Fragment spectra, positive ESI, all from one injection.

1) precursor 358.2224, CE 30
88.112 999 C5H14N+
167.070 518 C9H11O3+ (C9H21NO3 lost)
112.987 503 C4HO4+
71.049 479 C4H7O+
246.763 409
Annotation: Best ion formula, uncertain: C18H32NO6+. Another ion of the same compound would help confirm this. (p = 0.77) The spectrum may be mixed. Retention 2.8 min.

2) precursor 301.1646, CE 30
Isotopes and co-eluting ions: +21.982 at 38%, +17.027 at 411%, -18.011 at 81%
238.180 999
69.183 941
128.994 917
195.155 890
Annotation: Best ion formula, uncertain: C15H25O6+. Another ion of the same compound would help confirm this. Much of the strong signal is not assigned to this ion. Retention 2.8 min.

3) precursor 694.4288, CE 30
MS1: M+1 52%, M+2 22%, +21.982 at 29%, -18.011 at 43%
184.073 999 C5H15NO4P+
Annotation: Best ion formula, uncertain: C34H65NO11P+. Another ion of the same compound would help confirm this. (p = 0.60). Retention 2.9 min.

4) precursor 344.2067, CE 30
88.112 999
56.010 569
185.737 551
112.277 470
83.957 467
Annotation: Composition C17H30NO6+; not identified further. Another ion of the same compound would help confirm this. Much of the strong signal is not assigned to this ion. The spectrum may be mixed. Retention 2.8 min.

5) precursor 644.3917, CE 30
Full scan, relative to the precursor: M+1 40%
184.073 999 C5H15NO4P+
88.112 165 C5H14N+
86.097 38
644.391 26 C33H59NO9P+ (precursor)
216.122 24
314.195 23
153.151 22
133.086 21
89.060 21
Annotation: Best ion formula, uncertain: C33H59NO9P+. Another ion of the same compound would help confirm this. (p = 0.50). Retention 2.9 min.

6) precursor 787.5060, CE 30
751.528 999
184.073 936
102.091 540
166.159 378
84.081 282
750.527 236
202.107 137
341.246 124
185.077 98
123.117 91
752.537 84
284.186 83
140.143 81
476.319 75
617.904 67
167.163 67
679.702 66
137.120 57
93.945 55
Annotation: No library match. Formula: undetermined. Neutral losses: HCl to 751.528. Small ions: 166.159 C11H20N+, 140.143 C9H18N+, 123.117 C9H15+, 102.091 C5H12NO+, 84.081 C5H10N+. Possible markers: 84.081 (lysine or pipecolate immonium). The spectrum may be mixed. Retention 2.8 min.

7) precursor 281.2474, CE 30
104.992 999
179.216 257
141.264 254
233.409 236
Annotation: Best ion formula, uncertain: C18H33O2+. A better scan would help confirm this. Much of the strong signal is not assigned to this ion. The spectrum may be mixed. Retention 2.9 min.

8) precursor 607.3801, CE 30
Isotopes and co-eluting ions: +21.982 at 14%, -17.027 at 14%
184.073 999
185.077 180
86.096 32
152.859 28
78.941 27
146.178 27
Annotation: Best ion formula, uncertain: C30H57NO9P+. The selected precursor is its M+1 isotope peak. (p = 0.70). Retention 2.8 min.

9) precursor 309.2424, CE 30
109.101 999 C8H13+
197.190 860 C13H25O+ (C6H8O2 lost)
123.117 774 C9H15+ (C10H18O3 lost)
167.143 732 C11H19O+ (C8H14O2 lost)
137.132 725 C10H17+ (C9H16O3 lost)
123.081 560 C8H11O+ (C11H22O2 lost)
149.133 506 C11H17+ (C8H16O3 lost)
151.148 433 C11H19+ (C8H14O3 lost)
111.117 422 C8H15+ (C11H18O3 lost)
69.070 393 C5H9+
107.086 391 C8H11+
Annotation: Best ion formula, uncertain: C19H33O3+. (p = 0.81) The spectrum may be mixed. Retention 2.9 min.

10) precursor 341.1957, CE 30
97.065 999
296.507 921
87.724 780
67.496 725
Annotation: Best ion formula, uncertain: C18H29O6+. A better scan would help confirm this. The spectrum may be mixed. Retention 2.9 min.

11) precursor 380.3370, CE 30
85.101 999 C6H13+
89.059 929
97.065 852 C6H9O+
57.070 730 C4H9+
99.044 708 C5H7O2+
188.030 531
223.834 531
Annotation: [M+NH4]+ of C20H42O5; a weak lead is 3,6,9,12-Tetraoxatetracosan-1-ol, CCCCCCCCCCCCOCCOCCOCCOCCO or something close to it. (p = 0.69) The spectrum may be mixed. Retention 2.9 min.
Possible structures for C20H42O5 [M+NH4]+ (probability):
  3,6,9,12-Tetraoxatetracosan-1-ol, CCCCCCCCCCCCOCCOCCOCCOCCO, p=69%
  something else, p=31%

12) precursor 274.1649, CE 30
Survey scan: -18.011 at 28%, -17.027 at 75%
239.129 999
211.133 695 C12H19O3+ (CH5NO2 lost)
221.118 540
193.121 507 C12H17O2+ (CH7NO3 lost)
257.138 493 C13H21O5+ (NH3 lost)
101.060 396 C5H9O2+ (C8H15NO3 lost)
111.080 298 C7H11O+ (C6H13NO4 lost)
Annotation: Ion C13H24NO5+, likely [M+NH4]+ of C13H20O5; structure open. (p = 0.96). Retention 2.8 min.

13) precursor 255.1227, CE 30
121.101 999 C9H13+ (C4H6O5 lost)
111.044 994 C6H7O2+ (C7H12O3 lost)
109.101 852 C8H13+ (C5H6O5 lost)
191.107 754 C12H15O2+ (CH2O2 + H2O lost)
177.165 710
71.046 698
136.089 698 C9H12O+•
99.983 696
192.247 683
Annotation: Composition C13H19O5+; not identified further. A better scan would help confirm this. (p = 0.91) The spectrum may be mixed. Retention 2.9 min.

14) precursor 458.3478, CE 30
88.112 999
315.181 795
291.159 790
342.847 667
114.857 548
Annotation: Best ion formula, uncertain: C25H48NO6+. A better scan would help confirm this. The spectrum may be mixed. Retention 2.9 min.

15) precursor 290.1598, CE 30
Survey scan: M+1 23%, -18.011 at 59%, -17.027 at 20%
169.086 999 C9H13O3+ (C4H11NO3 lost)
227.129 259
101.060 231 C5H9O2+ (C8H15NO4 lost)
88.140 171
137.566 153
56.821 153
106.436 152
135.313 143
Annotation: Composition C13H24NO6+; not identified further. (p = 0.97). Retention 2.8 min.

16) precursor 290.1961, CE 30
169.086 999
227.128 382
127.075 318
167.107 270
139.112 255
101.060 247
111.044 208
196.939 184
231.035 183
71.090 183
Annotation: Best ion formula, uncertain: C14H28NO5+. Much of the strong signal is not assigned to this ion. The spectrum may be mixed. Retention 2.9 min.

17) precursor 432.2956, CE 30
119.085 999 C9H11+
88.112 715 C5H14N+
135.081 420 C9H11O+
95.967 193
94.927 171
Annotation: Best ion formula, uncertain: C22H42NO7+. A better scan would help confirm this. (p = 0.71) The spectrum may be mixed. Retention 2.8 min.

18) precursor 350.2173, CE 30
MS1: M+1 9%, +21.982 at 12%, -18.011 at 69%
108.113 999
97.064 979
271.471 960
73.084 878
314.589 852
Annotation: Best ion formula, uncertain: C16H32NO7+. A better scan would help confirm this. Much of the strong signal is not assigned to this ion. Retention 2.9 min.

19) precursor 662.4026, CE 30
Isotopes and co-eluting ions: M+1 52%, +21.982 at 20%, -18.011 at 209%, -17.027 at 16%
184.073 999 C5H15NO4P+
217.833 34
Annotation: Ion C33H61NO10P+, likely [M+H]+ of C33H60NO10P; structure open. Likely class: Glycerophospholipids. A better scan would help confirm this. (p = 0.83). Retention 2.9 min.

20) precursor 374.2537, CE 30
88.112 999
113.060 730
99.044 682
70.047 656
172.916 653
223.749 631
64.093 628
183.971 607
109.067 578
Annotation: Best ion formula, uncertain: C19H36NO6+. A better scan would help confirm this. Much of the strong signal is not assigned to this ion. The spectrum may be mixed. Retention 2.8 min.

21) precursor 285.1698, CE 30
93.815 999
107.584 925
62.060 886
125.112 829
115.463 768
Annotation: Best ion formula, uncertain: C15H25O5+. A better scan would help confirm this. Much of the strong signal is not assigned to this ion. The spectrum may be mixed. Retention 2.9 min.

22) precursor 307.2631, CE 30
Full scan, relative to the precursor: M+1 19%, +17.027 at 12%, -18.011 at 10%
83.049 999 C5H7O+
195.174 994 C13H23O+ (C7H12O lost)
135.118 620
307.264 540 C20H35O2+ (precursor)
109.100 529 C8H13+ (C12H22O2 lost)
271.129 489
107.114 443
Annotation: Best ion formula, uncertain: C20H35O2+. (p = 0.68). Retention 2.9 min.
Possible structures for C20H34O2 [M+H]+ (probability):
  3,7,11,15-tetramethylhexadeca-2,6,10,13-tetraene-1,15-diol, CC(=CCCC(C)=CCCC(C)=CCO)CC=CC(C)(C)O, p=6%
  16-hydroxy-2,6,10,14-tetramethylhexadeca-2,6,14-trien-4-one, CC(C)=CC(=O)CC(C)=CCCC(C)CCCC(C)=CCO, p=4%
  something else, p=90%

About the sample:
Mass spectrometer: Thermo Orbitrap ID-X Tribrid
Study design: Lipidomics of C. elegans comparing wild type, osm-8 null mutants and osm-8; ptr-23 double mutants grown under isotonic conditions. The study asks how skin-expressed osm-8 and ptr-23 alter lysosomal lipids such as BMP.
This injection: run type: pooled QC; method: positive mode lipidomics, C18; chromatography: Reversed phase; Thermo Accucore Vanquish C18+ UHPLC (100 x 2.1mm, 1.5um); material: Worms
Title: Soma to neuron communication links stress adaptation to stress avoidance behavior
